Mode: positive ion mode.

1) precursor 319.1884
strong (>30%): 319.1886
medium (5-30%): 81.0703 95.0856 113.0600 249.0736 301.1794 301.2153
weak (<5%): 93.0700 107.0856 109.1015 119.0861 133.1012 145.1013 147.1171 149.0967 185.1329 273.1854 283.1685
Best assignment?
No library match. Formula: undetermined. Fragments with one fitting formula: 113.0600 C6H9O2+, 95.0856 C7H11+, 81.0703 C6H9+. Elutes at 551 s.

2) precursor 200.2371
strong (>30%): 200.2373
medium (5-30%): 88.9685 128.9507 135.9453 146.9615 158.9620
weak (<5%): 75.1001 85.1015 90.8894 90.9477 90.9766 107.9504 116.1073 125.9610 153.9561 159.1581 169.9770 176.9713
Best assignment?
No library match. Formula: undetermined. Fragments with one fitting formula: 85.1015 C6H13+. Elutes at 553 s.

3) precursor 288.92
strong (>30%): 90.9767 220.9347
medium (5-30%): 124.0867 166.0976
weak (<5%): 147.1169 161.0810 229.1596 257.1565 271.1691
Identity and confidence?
Likely inorganic or metal-containing ion. Elutes at 553 s.

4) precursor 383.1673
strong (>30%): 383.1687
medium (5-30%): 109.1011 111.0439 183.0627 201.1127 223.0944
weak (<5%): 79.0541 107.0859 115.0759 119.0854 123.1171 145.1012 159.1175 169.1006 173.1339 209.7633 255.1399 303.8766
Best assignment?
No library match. Formula: undetermined. Fragments with one fitting formula: 111.0439 C6H7O2+, 109.1011 C8H13+, 107.0859 C8H11+. Elutes at 554 s.

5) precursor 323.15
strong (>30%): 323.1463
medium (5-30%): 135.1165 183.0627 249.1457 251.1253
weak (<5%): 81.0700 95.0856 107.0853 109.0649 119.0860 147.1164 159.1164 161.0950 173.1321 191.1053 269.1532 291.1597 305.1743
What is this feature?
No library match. Formula: undetermined. Fragments with one fitting formula: 135.1165 C10H15+, 95.0856 C7H11+, 81.0700 C6H9+. Elutes at 554 s.

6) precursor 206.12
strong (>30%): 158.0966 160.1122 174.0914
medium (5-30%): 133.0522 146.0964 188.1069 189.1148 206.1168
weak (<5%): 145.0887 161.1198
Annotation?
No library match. Formula: undetermined. Elutes at 555 s.

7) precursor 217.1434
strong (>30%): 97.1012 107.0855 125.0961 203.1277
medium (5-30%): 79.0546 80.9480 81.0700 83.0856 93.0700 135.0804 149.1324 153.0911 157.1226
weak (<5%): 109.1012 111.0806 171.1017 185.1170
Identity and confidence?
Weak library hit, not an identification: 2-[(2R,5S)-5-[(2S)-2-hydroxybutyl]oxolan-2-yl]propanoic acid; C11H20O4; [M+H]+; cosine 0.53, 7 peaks. Formula: undetermined. Fragments with one fitting formula: 125.0961 C8H13O+, 97.1012 C7H13+, 83.0856 C6H11+. Elutes at 558 s.

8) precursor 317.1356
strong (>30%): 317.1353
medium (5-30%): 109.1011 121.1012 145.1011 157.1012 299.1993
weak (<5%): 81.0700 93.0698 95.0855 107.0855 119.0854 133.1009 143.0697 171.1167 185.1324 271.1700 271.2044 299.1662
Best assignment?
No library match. Formula: undetermined. Fragments with one fitting formula: 157.1012 C12H13+, 145.1011 C11H13+, 109.1011 C8H13+. Elutes at 559 s.

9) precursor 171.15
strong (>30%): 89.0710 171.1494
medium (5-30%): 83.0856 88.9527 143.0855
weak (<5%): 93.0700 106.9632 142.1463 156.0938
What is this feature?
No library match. Formula: undetermined. Fragments with one fitting formula: 89.0710 C3H9N2O+, 83.0856 C6H11+. Elutes at 560 s.

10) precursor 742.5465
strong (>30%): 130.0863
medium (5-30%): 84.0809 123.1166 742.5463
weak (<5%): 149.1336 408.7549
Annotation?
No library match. Formula: undetermined. Fragments with one fitting formula: 130.0863 C6H12NO2+, 123.1166 C9H15+, 84.0809 C5H10N+. Often a marker: 84.0809 (lysine or pipecolate immonium); isomers are possible. Elutes at 560 s.

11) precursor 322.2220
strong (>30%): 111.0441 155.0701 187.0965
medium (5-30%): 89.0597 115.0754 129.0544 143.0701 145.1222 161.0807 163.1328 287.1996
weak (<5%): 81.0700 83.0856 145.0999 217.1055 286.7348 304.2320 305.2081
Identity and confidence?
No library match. Formula: undetermined. Fragments with one fitting formula: 145.1222 C8H17O2+, 115.0754 C6H11O2+, 111.0441 C6H7O2+. Elutes at 562 s.

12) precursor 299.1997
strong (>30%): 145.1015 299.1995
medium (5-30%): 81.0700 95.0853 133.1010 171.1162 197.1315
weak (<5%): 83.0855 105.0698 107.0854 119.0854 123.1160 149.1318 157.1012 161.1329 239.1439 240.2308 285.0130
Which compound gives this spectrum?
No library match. Formula: undetermined. Fragments with one fitting formula: 145.1015 C11H13+, 133.1010 C10H13+, 95.0853 C7H11+. Elutes at 562 s.

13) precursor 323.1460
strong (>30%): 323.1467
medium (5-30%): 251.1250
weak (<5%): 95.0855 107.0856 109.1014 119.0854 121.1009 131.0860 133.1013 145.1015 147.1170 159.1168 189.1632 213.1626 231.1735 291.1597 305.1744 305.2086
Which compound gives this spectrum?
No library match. Formula: undetermined. Fragments with one fitting formula: 133.1013 C10H13+, 107.0856 C8H11+, 95.0855 C7H11+. Elutes at 563 s.

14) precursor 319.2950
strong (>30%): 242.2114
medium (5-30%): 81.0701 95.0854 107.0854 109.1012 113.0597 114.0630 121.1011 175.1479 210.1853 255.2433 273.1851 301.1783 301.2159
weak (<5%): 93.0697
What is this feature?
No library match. Formula: undetermined. Fragments with one fitting formula: 113.0597 C6H9O2+, 95.0854 C7H11+, 81.0701 C6H9+. Elutes at 564 s.

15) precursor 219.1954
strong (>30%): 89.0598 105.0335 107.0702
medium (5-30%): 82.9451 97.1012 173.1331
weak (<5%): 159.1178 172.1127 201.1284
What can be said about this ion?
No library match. Formula: undetermined. Fragments with one fitting formula: 107.0702 C4H11O3+, 89.0598 C4H9O2+. Often a marker: 89.0598 (polyethylene glycol unit); isomers are possible. Elutes at 567 s.

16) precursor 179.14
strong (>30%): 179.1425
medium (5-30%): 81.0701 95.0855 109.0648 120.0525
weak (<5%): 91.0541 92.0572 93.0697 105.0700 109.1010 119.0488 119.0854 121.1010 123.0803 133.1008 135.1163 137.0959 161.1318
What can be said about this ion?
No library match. Formula: undetermined. Fragments with one fitting formula: 135.1163 C10H15+, 119.0854 C9H11+, 105.0700 C8H9+. Elutes at 568 s.

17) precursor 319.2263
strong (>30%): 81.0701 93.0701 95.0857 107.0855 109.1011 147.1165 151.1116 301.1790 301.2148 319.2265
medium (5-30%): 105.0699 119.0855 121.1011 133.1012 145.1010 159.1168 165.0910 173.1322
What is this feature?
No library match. Formula: undetermined. Fragments with one fitting formula: 151.1116 C10H15O+, 109.1011 C8H13+, 95.0857 C7H11+. Elutes at 568 s.

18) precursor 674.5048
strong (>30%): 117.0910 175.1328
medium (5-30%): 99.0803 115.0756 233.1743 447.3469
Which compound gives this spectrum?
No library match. Formula: undetermined. Fragments with one fitting formula: 117.0910 C6H13O2+, 115.0756 C6H11O2+, 99.0803 C6H11O+. Elutes at 569 s.

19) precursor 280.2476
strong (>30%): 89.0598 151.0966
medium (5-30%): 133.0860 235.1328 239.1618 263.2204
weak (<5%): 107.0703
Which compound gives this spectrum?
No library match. Formula: undetermined. Fragments with one fitting formula: 151.0966 C6H15O4+. Elutes at 570 s.

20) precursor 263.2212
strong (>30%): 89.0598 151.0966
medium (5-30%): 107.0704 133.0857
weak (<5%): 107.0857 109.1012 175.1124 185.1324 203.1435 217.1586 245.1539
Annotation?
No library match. Formula: undetermined. Fragments with one fitting formula: 151.0966 C6H15O4+, 133.0857 C6H13O3+, 89.0598 C4H9O2+. Often a marker: 89.0598 (polyethylene glycol unit); isomers are possible. Elutes at 570 s.

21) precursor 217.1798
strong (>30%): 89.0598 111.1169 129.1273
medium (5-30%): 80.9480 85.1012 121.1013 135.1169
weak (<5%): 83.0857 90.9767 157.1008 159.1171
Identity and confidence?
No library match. Formula: undetermined. Fragments with one fitting formula: 129.1273 C8H17O+, 111.1169 C8H15+, 89.0598 C4H9O2+. Often a marker: 89.0598 (polyethylene glycol unit); isomers are possible. Elutes at 571 s.

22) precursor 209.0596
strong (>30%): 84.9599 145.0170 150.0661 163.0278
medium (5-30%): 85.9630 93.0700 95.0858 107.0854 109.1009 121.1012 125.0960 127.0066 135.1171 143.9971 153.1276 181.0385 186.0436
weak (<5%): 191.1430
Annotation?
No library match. Formula: undetermined. Fragments with one fitting formula: 95.0858 C7H11+. Elutes at 572 s.

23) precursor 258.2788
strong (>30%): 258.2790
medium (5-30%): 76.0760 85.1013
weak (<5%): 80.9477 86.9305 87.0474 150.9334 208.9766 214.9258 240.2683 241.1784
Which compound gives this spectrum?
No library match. Formula: undetermined. Fragments with one fitting formula: 85.1013 C6H13+, 76.0760 C3H10NO+. Elutes at 573 s.

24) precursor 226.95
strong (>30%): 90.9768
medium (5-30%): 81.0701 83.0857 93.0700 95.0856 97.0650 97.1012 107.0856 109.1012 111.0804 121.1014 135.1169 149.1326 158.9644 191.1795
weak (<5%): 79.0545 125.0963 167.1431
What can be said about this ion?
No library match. Formula: undetermined. Elutes at 574 s.

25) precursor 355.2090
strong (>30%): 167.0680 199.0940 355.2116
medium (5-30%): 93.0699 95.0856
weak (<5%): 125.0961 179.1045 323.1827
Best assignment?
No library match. Formula: undetermined. Fragments with one fitting formula: 95.0856 C7H11+, 93.0699 C7H9+. Elutes at 577 s.

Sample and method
Source given for the study: environmental samples
MS platform: Q Exactive
Material: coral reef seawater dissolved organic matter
Setting: coral reef
Extract: PPL solid phase extraction
Dataset: Coral Reef DOM - HRAMP
MassIVE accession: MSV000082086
